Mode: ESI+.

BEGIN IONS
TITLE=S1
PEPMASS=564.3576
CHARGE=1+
70.0654 4
73.0649 1
81.0698 5 C6H9+
84.0808 68
87.0441 11 C4H7O2+
89.0597 100 C4H9O2+
90.0632 3
107.0703 4
110.0965 6
123.1169 20 C9H15+
131.0706 3
133.0860 54 C6H13O3+
134.0895 1
145.0498 4
152.1433 3
159.0653 6 C7H11O4+
166.1591 21 C11H20N+
175.0966 2
177.1122 17 C8H17O4+
221.1386 4
283.1758 1
428.2264 2
442.2434 39
443.2481 5
547.3323 8 C24H51O13+ (NH3 lost)
548.3341 1
END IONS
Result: Ion formula probably C24H54NO13+. Likely class: Organooxygen compounds. Eluted at 3.2 min.

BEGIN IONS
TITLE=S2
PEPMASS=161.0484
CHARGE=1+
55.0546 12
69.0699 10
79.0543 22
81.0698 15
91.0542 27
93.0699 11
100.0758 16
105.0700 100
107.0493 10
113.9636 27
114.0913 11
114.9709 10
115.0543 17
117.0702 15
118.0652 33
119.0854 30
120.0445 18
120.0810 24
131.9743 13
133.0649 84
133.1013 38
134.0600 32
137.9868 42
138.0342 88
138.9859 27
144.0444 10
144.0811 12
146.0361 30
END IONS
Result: Small ions: 115.0543 C9H7+, 107.0493 C7H7O+, 100.0758 C5H10NO+, 91.0542 C7H7+, 81.0698 C6H9+, 79.0543 C6H7+, 69.0699 C5H9+, 55.0546 C4H7+. No confident formula. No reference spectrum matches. Eluted at 3.3 min.

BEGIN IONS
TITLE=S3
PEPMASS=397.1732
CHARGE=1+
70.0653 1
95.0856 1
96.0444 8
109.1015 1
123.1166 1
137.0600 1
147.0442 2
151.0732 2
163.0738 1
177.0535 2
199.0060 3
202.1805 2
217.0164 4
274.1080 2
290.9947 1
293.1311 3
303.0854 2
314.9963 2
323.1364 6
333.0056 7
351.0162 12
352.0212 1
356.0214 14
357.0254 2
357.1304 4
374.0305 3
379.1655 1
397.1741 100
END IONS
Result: Small ions: 137.0600 C8H9O2+, 123.1166 C9H15+, 109.1015 C8H13+, 96.0444 C5H6NO+, 95.0856 C7H11+, 70.0653 C4H8N+. No confident formula. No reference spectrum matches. Eluted at 3.5 min.

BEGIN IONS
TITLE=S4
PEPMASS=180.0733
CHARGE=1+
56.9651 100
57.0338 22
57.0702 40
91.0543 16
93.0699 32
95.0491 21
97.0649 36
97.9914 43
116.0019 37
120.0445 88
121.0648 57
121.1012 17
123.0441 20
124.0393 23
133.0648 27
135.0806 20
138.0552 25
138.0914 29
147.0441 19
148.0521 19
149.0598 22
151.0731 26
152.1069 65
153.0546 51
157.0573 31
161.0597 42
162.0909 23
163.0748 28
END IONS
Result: Ion formula probably C10H11O3+. The selected precursor is its M+1 isotope peak. Eluted at 3.7 min.

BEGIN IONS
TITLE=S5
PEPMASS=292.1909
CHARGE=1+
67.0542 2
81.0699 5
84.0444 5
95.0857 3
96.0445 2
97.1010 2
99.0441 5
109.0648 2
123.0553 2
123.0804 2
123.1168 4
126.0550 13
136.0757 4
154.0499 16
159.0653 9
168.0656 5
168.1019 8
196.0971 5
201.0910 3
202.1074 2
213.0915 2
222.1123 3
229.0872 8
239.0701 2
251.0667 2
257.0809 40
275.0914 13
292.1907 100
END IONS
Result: Ion C17H26NO3+, likely [M+H]+ of C17H25NO3; structure open. Eluted at 3.7 min.

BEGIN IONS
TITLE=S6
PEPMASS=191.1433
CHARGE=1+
69.0336 6 C4H5O+ (C9H14 lost)
71.0492 5 C4H7O+ (C9H12 lost)
95.0491 4 C6H7O+ (C7H12 lost)
95.0855 7 C7H11+ (C6H8O lost)
105.0700 5 C8H9+ (C5H10O lost)
107.0492 4 C7H7O+ (C6H12 lost)
107.0855 9 C8H11+ (C5H8O lost)
109.0648 31 C7H9O+ (C6H10 lost)
109.1012 24 C8H13+ (C5H6O lost)
119.0854 4 C9H11+ (C4H8O lost)
121.1012 9 C9H13+ (C4H6O lost)
123.0803 5 C8H11O+ (C5H8 lost)
131.0856 15 C10H11+ (C3H8O lost)
133.1013 13 C10H13+ (C3H6O lost)
135.0805 32 C9H11O+ (C4H8 lost)
135.1168 3 C10H15+ (C3H4O lost)
139.9822 7
145.1013 8 C11H13+ (C2H6O lost)
147.1169 6 C11H15+ (C2H4O lost)
149.0961 10 C10H13O+ (C3H6 lost)
149.1322 4 C11H17+ (C2H2O lost)
150.0546 4
151.0390 8
163.1115 4 C11H15O+ (C2H4 lost)
167.9770 14
173.1325 32 C13H17+ (H2O lost)
174.0549 60
191.1430 100 C13H19O+ (precursor)
END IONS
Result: Composition C13H19O+; not identified further. Eluted at 4.0 min.
Structure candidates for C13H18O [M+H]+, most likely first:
0.23 4-(2,6,6-trimethylcyclohex-2-en-1-ylidene)but-3-en-2-one, CC(=O)C=C=C1C(C)=CCCC1(C)C
0.08 4-(6,6-dimethyl-2-bicyclo[3.1.1]hept-2-enyl)but-3-en-2-one, CC(=O)C=CC1=CCC2CC1C2(C)C
0.69 something else

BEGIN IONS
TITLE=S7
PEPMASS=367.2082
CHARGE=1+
69.0699 1 C5H9+
81.0700 2 C6H9+
95.0856 1 C7H11+
109.1012 2 C8H13+
119.0855 1
121.1012 1 C9H13+
123.1169 2 C9H15+
147.0437 1 C9H7O2+
151.0736 1 C7H12NaO2+
163.0727 2 C8H12NaO2+
165.0888 1 C8H14NaO2+
173.0593 2 C11H9O2+ (C7H23NaO4 lost)
177.0543 1 C10H9O3+ (C8H23NaO3 lost)
177.0884 2 C9H14NaO2+ (C9H18O4 lost)
195.0999 1
199.1330 17 C11H19O3+ (C7H13NaO3 lost)
200.1363 3
202.1068 1
207.0995 1 C10H16NaO3+ (C8H16O3 lost)
243.1144 1
243.1588 1
275.2007 1 C18H27O2+ (H5NaO4 lost)
306.2793 1
331.2160 1
349.1998 1 C18H30NaO5+ (H2O lost)
367.2091 100 C18H32NaO6+ (precursor)
END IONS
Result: Ion formula probably C18H32NaO6+. A better scan would help confirm this. Eluted at 4.3 min.
Structure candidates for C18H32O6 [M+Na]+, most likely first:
0.04 delta14-9-PhytoF, CCC(O)C=CC(O)C1CC(O)C(CCCCCCCC(=O)O)O1
0.03 FA 18:2+4O, CCC(O)C1CC(O)C(C=CC(O)CCCCCCCC(=O)O)O1
0.03 delta10-13-PhytoF, CCC1OC(C(O)C=CC(O)CCCCCCCC(=O)O)CC1O
0.90 something else

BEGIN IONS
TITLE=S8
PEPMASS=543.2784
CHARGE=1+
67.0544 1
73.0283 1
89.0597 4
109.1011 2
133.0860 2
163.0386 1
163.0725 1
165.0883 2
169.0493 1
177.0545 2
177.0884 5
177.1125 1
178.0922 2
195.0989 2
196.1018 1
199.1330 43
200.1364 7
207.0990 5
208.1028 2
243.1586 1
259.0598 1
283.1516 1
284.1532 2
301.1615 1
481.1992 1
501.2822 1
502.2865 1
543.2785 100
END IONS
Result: Small ions: 109.1011 C8H13+, 89.0597 C4H9O2+. No confident formula. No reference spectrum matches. Eluted at 4.5 min.

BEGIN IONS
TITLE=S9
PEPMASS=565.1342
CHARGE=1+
163.0725 9
177.0884 30
207.0991 27
239.1249 3
243.0652 22 C14H11O4+
253.1406 3
271.0606 9 C15H11O5+
272.0668 7
273.0739 4
283.1514 8
305.1331 5 C24H17+
337.1595 19 C25H21O+
367.1700 70
368.1740 4
442.1020 3
455.1115 7 C27H19O7+ (C2H6O5 lost)
457.1254 4
470.0998 6
483.1066 4 C28H19O8+ (CH6O4 lost)
485.1232 100 C28H21O8+ (CH4O4 lost)
486.1294 16
491.2234 6
501.1180 5 C28H21O9+ (CH2O2 + H2O lost)
503.2212 4
511.1026 4
529.1133 38 C29H21O10+ (2 H2O lost)
530.1154 7
547.3604 14
END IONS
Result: Ion C29H25O12+, likely [M+H]+ of C29H24O12; structure open. Eluted at 5.2 min.

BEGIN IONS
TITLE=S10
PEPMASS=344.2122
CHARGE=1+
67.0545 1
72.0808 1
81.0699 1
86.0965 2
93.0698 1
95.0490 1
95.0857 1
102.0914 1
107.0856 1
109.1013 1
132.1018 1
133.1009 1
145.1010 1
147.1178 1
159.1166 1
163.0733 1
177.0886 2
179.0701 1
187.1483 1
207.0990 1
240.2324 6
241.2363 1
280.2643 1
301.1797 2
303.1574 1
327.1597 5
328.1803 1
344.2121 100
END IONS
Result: Small ions: 159.1166 C12H15+, 145.1010 C11H13+, 133.1009 C10H13+, 132.1018 C6H14NO2+, 109.1013 C8H13+, 107.0856 C8H11+, 102.0914 C5H12NO+, 95.0857 C7H11+, 95.0490 C6H7O+, 93.0698 C7H9+, 86.0965 C5H12N+, 81.0699 C6H9+, 72.0808 C4H10N+, 67.0545 C5H7+. No confident formula. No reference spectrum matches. Eluted at 5.2 min.

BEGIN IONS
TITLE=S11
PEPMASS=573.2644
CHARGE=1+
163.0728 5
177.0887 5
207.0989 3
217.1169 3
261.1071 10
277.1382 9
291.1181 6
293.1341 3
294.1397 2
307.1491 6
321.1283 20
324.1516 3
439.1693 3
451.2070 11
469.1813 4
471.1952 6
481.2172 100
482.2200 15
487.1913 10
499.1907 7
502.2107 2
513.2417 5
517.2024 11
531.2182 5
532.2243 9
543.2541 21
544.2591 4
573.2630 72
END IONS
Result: Losses from the precursor: CH2O to 543.2541, C4H8 to 517.2024. No confident formula. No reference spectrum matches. Eluted at 5.2 min.

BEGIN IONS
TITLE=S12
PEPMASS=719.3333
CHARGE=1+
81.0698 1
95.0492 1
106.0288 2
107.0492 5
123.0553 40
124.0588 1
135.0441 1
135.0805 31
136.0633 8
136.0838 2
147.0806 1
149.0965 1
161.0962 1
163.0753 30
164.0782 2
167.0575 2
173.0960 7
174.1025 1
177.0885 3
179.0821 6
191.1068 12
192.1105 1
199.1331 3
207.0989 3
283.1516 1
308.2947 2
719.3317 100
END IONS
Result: Small ions: 135.0805 C9H11O+, 123.0553 C6H7N2O+, 107.0492 C7H7O+. No confident formula. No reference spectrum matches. Eluted at 5.9 min.

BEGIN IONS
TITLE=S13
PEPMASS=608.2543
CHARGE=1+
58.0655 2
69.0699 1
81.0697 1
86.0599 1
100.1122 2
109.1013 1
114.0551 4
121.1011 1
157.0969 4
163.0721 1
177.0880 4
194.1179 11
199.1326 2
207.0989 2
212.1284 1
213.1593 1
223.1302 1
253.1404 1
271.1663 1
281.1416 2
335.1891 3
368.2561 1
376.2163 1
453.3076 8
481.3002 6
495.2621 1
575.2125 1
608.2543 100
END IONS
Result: Small ions: 157.0969 C7H13N2O2+, 121.1011 C9H13+, 114.0551 C5H8NO2+, 109.1013 C8H13+, 100.1122 C6H14N+, 86.0599 C4H8NO+, 81.0697 C6H9+, 69.0699 C5H9+, 58.0655 C3H8N+. No confident formula. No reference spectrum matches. Eluted at 6.4 min.

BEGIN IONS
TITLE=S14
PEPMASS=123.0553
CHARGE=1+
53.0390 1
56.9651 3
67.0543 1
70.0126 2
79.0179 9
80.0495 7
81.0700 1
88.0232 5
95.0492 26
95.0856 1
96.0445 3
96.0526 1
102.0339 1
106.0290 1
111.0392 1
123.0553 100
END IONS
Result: Composition C6H7N2O+; not identified further. Eluted at 6.6 min.

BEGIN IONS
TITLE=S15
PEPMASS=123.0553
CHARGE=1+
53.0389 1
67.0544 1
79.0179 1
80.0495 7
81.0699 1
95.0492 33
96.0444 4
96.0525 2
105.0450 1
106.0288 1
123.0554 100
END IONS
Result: Composition C6H7N2O+; not identified further. Eluted at 7.4 min.

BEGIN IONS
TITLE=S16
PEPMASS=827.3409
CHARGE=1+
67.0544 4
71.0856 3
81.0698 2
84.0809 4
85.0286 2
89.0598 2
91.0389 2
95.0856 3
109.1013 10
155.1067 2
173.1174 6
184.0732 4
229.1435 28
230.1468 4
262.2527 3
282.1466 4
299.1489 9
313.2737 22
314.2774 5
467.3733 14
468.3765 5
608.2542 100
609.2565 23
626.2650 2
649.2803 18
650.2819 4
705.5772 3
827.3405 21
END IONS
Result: Small ions: 173.1174 C9H17O3+, 109.1013 C8H13+. No confident formula. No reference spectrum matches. Eluted at 7.5 min.

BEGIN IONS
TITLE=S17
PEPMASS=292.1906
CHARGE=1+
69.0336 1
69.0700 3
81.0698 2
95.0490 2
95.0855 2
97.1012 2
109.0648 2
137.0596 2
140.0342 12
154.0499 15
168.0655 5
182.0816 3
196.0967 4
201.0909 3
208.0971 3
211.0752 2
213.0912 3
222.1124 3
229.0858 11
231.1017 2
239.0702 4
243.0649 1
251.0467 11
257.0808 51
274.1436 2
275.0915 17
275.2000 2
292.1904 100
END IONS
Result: Ion formula probably C17H26NO3+. This ion alone may not settle the call. Eluted at 7.7 min.

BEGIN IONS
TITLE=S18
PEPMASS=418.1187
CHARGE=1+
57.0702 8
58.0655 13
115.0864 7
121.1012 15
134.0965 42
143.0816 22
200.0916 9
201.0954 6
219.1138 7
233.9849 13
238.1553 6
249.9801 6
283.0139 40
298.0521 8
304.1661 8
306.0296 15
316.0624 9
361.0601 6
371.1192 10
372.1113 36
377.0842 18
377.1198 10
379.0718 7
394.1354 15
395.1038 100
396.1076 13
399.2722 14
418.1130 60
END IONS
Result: Small ions: 143.0816 C6H11N2O2+, 134.0965 C9H12N+, 121.1012 C9H13+, 115.0864 C5H11N2O+, 58.0655 C3H8N+, 57.0702 C4H9+. No confident formula. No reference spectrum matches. Eluted at 7.8 min.

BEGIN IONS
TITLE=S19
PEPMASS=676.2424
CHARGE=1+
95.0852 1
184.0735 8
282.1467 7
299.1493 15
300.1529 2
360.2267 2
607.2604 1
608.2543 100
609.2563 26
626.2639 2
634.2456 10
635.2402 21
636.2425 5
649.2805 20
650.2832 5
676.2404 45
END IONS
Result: Formula candidates: C33H42NO12S+ (score 0.16, explains 72%). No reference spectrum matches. Eluted at 8.0 min.

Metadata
Mass spectrometer: Q Exactive
Method: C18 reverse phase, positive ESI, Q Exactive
Material: fungal culture extract
Run type: medium control
Time: 3 weeks
Extract: ethyl acetate
Data set: Chemical and Genetic Fungal Diversity
